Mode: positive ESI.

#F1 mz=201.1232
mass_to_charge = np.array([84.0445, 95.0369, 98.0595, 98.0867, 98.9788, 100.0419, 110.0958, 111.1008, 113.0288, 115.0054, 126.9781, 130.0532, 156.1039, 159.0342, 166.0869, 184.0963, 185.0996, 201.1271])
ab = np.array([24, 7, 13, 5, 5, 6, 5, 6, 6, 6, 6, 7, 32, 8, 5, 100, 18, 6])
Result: C9H17N2O3+; most likely C9H16N2O3 as [M+H]+. No structure assigned. Estimated probability 0.82. Retention 1.0 min.
Peaks: 184.0963: C9H14NO3+ (loss of NH3) | 166.0869: C9H12NO2+ (loss of H2O + NH3) | 110.0958: C7H12N+ (loss of C2H5NO3) | 98.0595: C5H8NO+ | 84.0445: C4H6NO+

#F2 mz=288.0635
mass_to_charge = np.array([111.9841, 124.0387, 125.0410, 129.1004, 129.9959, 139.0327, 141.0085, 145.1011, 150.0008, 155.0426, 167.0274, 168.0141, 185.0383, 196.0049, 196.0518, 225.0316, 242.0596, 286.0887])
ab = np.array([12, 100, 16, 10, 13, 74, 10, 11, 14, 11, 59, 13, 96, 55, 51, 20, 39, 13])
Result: Ion formula probably C10H14N3O5S+. A better scan would help confirm this. Estimated probability 0.73. Retention 1.0 min.
Peaks: 242.0596: C9H12N3O3S+ (loss of CH2O2) | 225.0316: C9H9N2O3S+ (loss of CH5NO2) | 196.0049: C8H6NO3S+ (loss of C2H8N2O2) | 185.0383: C7H9N2O2S+ | 167.0274: C7H7N2OS+ | 150.0008: C7H4NOS+ | 139.0327: C6H7N2S+ | 129.9959: C4H4NO2S+ | 124.0387: C6H6NO2+ | 111.9841: C4H2NOS+

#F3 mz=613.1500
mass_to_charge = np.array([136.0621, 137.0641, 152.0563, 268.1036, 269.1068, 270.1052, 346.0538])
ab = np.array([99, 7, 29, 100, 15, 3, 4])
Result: C20H26N10O11P+; most likely C20H25N10O11P as [M+H]+. No structure assigned. Estimated probability 0.97. Retention 1.1 min.
Chance of each structure for C20H25N10O11P [M+H]+: Nc1nc2c(ncn2C2OC(COP(=O)(O)OC3C(CO)OC(n4cnc5c(N)ncnc54)C3O)C(O)C2O)c(=O)[nH]1, p=30% | Nc1nc2c(ncn2C2OC(CO)C(O)C2OP(=O)(O)OCC2OC(n3cnc4c(N)ncnc43)C(O)C2O)c(=O)[nH]1, p=21% | Nc1nc2c(ncn2C2OC(CO)C(OP(=O)(O)OCC3OC(n4cnc5c(N)ncnc54)C(O)C3O)C2O)c(=O)[nH]1, p=9% | something else, p=40%

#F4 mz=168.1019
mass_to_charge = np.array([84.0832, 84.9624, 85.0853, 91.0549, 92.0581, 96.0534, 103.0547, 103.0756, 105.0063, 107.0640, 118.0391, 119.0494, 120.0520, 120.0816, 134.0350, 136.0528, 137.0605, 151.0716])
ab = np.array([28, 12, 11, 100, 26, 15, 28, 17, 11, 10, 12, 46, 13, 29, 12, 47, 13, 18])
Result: C9H14NO2+; most likely C9H13NO2 as [M+H]+. No structure assigned. Estimated probability 0.87. Retention 1.2 min.
Chance of each structure for C9H13NO2 [M+H]+: 5-(2-Aminoethyl)-2-methoxyphenol, COc1ccc(CCN)cc1O, p=10% | 3-methoxytyramine, COc1cc(CCN)ccc1O, p=6% | Deoxyepinephrine, CNCCc1ccc(O)c(O)c1, p=6% | something else, p=78%
Peaks: 137.0605: C8H9O2+ (loss of CH5N) | 120.0816: C8H10N+ (loss of CH4O2) | 119.0494: C8H7O+ (loss of CH7NO) | 103.0756: C5H11O2+ (loss of C4H3N) | 103.0547: C8H7+ (loss of CH7NO2) | 91.0549: C7H7+ (loss of C2H7NO2)

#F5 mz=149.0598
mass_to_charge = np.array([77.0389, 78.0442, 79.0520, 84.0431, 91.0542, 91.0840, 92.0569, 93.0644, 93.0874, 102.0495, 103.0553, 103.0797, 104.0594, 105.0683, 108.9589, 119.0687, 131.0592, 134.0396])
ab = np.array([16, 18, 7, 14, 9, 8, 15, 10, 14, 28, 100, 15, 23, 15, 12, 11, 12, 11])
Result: C9H9O2+; most likely C9H8O2 as [M+H]+. No structure assigned. Much of the strong signal is not assigned to this ion. Retention 1.2 min.

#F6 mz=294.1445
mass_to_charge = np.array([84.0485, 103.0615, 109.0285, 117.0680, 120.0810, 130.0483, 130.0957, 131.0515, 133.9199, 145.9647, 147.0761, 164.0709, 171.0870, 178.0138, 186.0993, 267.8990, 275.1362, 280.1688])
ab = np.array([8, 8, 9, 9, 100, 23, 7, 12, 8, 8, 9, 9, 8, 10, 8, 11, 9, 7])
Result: C14H20N3O4+; most likely C14H19N3O4 as [M+H]+. No structure assigned. Estimated probability 0.79. Retention 1.5 min.
Chance of each structure for C14H19N3O4 [M+H]+: Phe-Gln, NC(=O)CCC(NC(=O)C(N)Cc1ccccc1)C(=O)O, p=10% | Phenylalanyl-Gamma-glutamate, NC(CCC(=O)NC(=O)C(N)Cc1ccccc1)C(=O)O, p=3% | something else, p=87%
Peaks: 164.0709: C9H10NO2+ | 147.0761: C5H11N2O3+ | 120.0810: C8H10N+ | 109.0285: C6H5O2+

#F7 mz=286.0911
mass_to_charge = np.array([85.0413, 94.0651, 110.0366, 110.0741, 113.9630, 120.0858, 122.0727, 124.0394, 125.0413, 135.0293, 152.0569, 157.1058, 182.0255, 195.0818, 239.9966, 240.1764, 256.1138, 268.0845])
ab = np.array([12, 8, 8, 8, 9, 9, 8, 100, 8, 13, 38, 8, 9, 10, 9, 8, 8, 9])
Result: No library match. No formula scored well. Neutral losses: C6H10O5 to 124.0394. Small ions: 85.0413 C3H5N2O+. Retention 1.5 min.

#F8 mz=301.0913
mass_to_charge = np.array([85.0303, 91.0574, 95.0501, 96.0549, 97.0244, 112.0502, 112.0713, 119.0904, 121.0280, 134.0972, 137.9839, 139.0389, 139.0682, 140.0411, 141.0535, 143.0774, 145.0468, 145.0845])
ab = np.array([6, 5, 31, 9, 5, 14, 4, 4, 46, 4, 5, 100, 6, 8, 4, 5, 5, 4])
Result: C13H17O8+; most likely C13H16O8 as [M+H]+. No structure assigned. Estimated probability 0.78. Retention 1.9 min.
Peaks: 139.0389: C7H7O3+ | 121.0280: C7H5O2+ | 95.0501: C6H7O+

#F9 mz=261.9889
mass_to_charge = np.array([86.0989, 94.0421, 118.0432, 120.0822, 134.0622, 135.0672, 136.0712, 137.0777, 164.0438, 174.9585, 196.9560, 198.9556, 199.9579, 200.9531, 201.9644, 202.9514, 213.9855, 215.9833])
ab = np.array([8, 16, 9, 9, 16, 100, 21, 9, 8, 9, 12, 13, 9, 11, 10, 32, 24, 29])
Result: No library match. No formula scored well. Neutral losses: CH2O2 to 215.9833, CH4S to 213.9855. Retention 2.1 min.

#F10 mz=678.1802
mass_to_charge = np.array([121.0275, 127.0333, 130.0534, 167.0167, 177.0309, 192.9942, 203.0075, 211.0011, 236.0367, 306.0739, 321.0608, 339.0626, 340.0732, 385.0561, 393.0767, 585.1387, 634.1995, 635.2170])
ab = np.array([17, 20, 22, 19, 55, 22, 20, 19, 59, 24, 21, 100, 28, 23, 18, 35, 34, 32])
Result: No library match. No formula scored well. Retention 2.2 min.

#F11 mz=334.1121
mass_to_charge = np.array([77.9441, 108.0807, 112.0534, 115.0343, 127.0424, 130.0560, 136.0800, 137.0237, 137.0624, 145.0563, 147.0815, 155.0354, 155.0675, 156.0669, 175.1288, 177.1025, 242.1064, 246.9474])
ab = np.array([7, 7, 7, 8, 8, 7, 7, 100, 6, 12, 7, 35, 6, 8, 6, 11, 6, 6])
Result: C13H20NO9+; most likely C13H16O9 as [M+NH4]+. No structure assigned. A better scan would help confirm this. Estimated probability 0.80. Retention 2.4 min.
Peaks: 156.0669: C7H10NO3+ | 155.0354: C7H7O4+ | 147.0815: C10H11O+ | 137.0237: C7H5O3+

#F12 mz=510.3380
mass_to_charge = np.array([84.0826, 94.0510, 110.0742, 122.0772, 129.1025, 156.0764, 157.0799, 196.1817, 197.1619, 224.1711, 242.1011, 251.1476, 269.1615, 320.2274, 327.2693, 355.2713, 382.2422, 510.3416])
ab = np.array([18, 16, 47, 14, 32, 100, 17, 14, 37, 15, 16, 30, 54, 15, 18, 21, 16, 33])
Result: C24H44N7O5+; most likely C24H43N7O5 as [M+H]+. No structure assigned. A better scan would help confirm this. Estimated probability 0.80. Retention 2.6 min.
Peaks: 510.3416: precursor | 382.2422: C18H32N5O4+ | 355.2713: C18H35N4O3+ | 320.2274: C13H30N5O4+ | 269.1615: C12H21N4O3+ | 251.1476: C7H19N6O4+ | 224.1711: C7H22N5O3+ | 196.1817: C11H22N3+ | 156.0764: C6H10N3O2+ | 94.0510: C2H8NO3+

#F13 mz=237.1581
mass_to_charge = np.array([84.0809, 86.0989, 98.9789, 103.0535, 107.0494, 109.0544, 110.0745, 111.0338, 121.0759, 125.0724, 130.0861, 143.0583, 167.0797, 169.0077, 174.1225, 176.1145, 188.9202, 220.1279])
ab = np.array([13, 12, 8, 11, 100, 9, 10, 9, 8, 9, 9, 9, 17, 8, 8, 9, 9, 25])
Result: Ion formula probably C13H21N2O2+. A better scan would help confirm this. Estimated probability 0.63. Retention 2.7 min.
Peaks: 130.0861: C6H12NO2+ | 125.0724: C6H9N2O+ | 121.0759: C7H9N2+ | 107.0494: C7H7O+ | 103.0535: C8H7+ | 84.0809: C5H10N+

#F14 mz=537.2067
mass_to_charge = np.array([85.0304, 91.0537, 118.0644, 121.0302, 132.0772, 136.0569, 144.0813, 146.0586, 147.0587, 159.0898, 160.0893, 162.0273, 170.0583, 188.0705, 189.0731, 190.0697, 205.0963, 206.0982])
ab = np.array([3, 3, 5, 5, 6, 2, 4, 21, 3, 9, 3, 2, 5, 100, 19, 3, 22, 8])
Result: Ion formula probably C25H33N2O11+. A better scan would help confirm this. Estimated probability 0.65. Retention 3.3 min.
Peaks: 205.0963: C11H13N2O2+ | 188.0705: C11H10NO2+ | 144.0813: C10H10N+ | 118.0644: C8H8N+

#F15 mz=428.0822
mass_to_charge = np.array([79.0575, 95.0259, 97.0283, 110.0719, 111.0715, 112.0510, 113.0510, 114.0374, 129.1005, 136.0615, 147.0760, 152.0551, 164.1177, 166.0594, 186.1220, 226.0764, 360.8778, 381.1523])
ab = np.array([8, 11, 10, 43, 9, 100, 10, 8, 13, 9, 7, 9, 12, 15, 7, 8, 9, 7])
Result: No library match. No formula scored well. Retention 3.5 min.

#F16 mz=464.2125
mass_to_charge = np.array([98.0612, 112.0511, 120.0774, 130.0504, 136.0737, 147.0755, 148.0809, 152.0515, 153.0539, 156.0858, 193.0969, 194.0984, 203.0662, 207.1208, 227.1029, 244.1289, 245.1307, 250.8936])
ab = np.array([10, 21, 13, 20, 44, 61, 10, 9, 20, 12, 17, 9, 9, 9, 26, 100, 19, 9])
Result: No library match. No formula scored well. Small ions: 147.0755 C5H11N2O3+, 130.0504 C5H8NO3+, 98.0612 C5H8NO+. Retention 3.6 min.

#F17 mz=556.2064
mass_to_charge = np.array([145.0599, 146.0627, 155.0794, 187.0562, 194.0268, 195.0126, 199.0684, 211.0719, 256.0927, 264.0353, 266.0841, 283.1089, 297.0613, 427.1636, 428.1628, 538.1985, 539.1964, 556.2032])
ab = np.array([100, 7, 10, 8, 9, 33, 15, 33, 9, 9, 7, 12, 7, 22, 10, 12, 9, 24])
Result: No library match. Tentative formulas, best first: C29H29F3N3O5+ (96% of fragment height). Neutral losses: H2O to 538.1985, C5H7NO3 to 427.1636. Small ions: 145.0599 C5H9N2O3+. Retention 3.8 min.

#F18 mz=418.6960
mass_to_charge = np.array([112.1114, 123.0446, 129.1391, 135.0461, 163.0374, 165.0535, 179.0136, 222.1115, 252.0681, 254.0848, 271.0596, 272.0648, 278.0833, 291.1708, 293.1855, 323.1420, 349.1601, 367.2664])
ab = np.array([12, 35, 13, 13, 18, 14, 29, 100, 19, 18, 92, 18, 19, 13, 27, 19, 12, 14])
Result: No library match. No formula scored well. Small ions: 129.1391 C7H17N2+, 112.1114 C7H14N+. Retention 4.0 min.

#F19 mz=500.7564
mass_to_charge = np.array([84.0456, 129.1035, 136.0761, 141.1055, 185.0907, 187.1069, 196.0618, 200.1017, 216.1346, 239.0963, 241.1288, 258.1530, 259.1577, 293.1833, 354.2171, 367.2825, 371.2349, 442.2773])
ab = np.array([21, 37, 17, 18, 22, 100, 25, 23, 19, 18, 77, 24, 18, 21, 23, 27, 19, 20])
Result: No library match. No formula scored well. Small ions: 84.0456 C4H6NO+. Often a marker: 84.0456 (glutamate or glutamine fragment); isomers are possible. Retention 4.0 min.

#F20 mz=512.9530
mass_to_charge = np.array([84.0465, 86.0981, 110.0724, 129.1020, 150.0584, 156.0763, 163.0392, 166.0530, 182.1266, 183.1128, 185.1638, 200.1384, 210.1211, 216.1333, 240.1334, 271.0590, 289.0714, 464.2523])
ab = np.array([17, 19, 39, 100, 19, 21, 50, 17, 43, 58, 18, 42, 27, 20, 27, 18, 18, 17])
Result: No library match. No formula scored well. Small ions: 86.0981 C5H12N+. Often a marker: 86.0981 (leucine or isoleucine immonium); isomers are possible. Retention 4.3 min.

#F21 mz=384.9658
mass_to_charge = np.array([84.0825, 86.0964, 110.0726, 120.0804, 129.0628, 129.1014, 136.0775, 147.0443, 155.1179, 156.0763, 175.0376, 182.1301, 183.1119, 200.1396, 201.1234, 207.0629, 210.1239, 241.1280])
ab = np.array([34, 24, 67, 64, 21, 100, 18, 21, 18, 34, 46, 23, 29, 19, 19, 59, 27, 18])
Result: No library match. No formula scored well. Small ions: 86.0964 C5H12N+. Often a marker: 86.0964 (leucine or isoleucine immonium); isomers are possible. Retention 4.3 min.

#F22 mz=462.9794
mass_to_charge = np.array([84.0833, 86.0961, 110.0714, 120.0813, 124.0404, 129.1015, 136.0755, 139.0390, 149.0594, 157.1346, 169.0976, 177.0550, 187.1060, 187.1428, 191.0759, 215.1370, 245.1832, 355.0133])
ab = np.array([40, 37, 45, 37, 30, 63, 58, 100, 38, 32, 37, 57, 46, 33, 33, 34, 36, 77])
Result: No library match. No formula scored well. Small ions: 120.0813 C8H10N+, 86.0961 C5H12N+. Often a marker: 120.0813 (phenylalanine immonium), 86.0961 (leucine or isoleucine immonium); isomers are possible. Retention 4.4 min.

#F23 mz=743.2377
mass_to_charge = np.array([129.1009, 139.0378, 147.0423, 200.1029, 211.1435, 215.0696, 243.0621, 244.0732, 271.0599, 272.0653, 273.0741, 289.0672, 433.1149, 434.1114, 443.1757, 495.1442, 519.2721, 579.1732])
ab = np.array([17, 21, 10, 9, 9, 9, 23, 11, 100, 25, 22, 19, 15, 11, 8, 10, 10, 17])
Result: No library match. Tentative formulas, best first: C27H44N4O18P+ (96% of fragment height). Retention 4.5 min.

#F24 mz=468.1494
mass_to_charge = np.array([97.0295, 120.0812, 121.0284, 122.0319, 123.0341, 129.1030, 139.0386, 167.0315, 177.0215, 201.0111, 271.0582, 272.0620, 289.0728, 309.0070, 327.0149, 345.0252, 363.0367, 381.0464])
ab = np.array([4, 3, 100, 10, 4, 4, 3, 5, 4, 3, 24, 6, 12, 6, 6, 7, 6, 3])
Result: C21H26NO11+; most likely C21H22O11 as [M+NH4]+. No structure assigned. Estimated probability 0.76. Retention 4.6 min.
Peaks: 289.0728: C15H13O6+ | 271.0582: C15H11O5+ | 121.0284: C7H5O2+

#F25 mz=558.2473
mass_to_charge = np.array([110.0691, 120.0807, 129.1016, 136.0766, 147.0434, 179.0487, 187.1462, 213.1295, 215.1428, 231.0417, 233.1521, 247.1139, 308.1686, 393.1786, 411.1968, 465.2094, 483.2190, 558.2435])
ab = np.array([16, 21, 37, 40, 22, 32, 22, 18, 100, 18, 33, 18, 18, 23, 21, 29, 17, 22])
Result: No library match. No formula scored well. Neutral losses: C2H5NO2 to 483.2190. Retention 4.7 min.

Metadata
Source: Solanum tuberosum
Acquired on: maXis Impact
Study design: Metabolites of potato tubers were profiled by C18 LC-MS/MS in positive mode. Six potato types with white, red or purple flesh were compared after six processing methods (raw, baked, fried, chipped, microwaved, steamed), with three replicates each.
Material: potato tuber
Treatment: Microwaved
Flesh color: Red
Method: C18 reversed-phase, positive polarity, maXis Impact
Strain: Mountain Rose
Title: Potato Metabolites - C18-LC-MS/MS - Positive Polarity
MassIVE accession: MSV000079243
